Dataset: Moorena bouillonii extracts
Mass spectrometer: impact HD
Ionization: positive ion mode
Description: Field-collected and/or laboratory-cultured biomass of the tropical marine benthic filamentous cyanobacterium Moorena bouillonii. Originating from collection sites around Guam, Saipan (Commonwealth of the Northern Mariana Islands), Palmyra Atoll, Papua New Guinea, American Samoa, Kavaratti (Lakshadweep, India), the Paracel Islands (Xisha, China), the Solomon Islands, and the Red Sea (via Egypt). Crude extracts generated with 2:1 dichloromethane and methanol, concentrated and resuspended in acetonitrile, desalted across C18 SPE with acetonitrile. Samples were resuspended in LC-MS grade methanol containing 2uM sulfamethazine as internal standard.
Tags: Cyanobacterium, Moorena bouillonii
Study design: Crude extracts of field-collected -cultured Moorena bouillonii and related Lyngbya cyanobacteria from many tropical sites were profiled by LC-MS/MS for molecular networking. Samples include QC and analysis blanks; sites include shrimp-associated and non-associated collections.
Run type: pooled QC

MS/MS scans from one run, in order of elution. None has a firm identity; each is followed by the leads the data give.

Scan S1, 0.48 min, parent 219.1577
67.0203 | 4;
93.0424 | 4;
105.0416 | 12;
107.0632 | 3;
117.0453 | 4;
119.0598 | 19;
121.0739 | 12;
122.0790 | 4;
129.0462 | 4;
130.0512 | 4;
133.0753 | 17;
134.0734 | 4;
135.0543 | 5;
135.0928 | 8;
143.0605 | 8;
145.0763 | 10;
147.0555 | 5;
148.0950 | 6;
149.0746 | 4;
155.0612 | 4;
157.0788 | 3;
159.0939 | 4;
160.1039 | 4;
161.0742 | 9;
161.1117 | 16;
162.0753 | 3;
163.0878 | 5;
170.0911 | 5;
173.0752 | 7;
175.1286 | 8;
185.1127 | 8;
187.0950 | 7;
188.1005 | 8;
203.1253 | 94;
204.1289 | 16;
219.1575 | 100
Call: Not annotated.

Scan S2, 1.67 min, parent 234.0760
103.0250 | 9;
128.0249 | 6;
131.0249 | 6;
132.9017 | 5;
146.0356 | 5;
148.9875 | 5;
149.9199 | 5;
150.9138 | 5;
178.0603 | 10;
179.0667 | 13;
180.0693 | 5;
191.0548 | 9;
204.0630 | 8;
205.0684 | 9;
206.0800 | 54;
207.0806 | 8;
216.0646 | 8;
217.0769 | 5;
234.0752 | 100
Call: Mass differences fit H2O to 216.0646, CO to 206.0800.

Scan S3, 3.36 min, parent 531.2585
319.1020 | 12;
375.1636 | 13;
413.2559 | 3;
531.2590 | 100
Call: Tentative composition C28H36N4NaO5+.

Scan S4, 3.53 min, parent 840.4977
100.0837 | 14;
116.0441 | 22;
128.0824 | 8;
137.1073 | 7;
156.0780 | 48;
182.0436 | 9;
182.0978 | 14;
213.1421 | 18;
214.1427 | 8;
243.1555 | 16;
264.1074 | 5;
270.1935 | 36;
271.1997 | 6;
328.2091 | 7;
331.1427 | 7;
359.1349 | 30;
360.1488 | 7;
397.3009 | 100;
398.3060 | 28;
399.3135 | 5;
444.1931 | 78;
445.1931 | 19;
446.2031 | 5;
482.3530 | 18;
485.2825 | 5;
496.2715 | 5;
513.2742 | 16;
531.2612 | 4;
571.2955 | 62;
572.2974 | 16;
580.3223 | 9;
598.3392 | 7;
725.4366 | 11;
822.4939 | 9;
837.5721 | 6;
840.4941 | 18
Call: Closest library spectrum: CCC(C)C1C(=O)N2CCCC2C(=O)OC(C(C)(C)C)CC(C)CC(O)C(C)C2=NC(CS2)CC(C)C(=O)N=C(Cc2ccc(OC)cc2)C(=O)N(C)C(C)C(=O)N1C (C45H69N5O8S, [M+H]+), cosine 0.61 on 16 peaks; too weak to name it. Small ions: 137.1073 C8H13N2+.

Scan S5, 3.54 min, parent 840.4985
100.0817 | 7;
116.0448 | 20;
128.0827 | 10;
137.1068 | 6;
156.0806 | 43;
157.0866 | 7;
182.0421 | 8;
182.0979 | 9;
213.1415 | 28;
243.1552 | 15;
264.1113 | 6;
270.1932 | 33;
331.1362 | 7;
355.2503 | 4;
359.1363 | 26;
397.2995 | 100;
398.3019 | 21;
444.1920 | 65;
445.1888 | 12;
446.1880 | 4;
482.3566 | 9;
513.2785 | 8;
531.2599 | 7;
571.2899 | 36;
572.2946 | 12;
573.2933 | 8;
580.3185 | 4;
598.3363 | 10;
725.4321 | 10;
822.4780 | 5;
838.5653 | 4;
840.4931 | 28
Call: Small ions: 156.0806 C11H10N+, 137.1068 C8H13N2+.

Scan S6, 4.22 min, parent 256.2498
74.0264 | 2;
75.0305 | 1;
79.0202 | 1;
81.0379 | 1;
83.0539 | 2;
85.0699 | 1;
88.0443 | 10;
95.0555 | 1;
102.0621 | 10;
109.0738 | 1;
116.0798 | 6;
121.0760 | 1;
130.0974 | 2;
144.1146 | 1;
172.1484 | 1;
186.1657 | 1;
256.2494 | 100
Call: Unknown.

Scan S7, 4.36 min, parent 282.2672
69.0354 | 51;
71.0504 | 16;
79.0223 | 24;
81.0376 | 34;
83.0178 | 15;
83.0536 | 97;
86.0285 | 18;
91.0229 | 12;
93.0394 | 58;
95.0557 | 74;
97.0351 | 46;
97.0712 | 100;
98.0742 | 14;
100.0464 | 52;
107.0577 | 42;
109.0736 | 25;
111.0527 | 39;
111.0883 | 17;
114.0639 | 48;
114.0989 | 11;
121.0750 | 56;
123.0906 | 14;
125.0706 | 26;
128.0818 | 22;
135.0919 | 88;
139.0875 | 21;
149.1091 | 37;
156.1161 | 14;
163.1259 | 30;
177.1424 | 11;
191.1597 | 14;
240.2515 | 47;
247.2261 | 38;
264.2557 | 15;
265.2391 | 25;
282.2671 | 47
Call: Mass differences fit NH3 to 265.2391, H2O to 264.2557.

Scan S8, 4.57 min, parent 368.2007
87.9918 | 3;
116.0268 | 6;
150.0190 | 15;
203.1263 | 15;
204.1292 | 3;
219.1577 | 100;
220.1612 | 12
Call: Tentative formulas, best first: C18H30N3O3S+ (85% of fragment height).
